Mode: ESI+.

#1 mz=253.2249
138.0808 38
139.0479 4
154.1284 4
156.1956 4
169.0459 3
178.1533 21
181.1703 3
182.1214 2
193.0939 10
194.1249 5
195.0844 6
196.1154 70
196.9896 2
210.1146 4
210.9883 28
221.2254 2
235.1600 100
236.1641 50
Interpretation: Composition C15H29N2O+; not identified further. A better scan would help confirm this. Much of the strong signal is not assigned to this ion. Retention time: 82.0 min.

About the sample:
Sample origin: Mus musculus
Study design: Lipidomics of mouse lungs during normal postnatal development, comparing post-natal day 7, day 14 and adult animals. Lipid fractions from a modified Folch extraction were analysed by LC-MS/MS.
Run details: method: LC-MS/MS lipidomics, HSS T3 column, Velos Orbitrap, positive mode; material: lung; strain: C57BL/6J
Title: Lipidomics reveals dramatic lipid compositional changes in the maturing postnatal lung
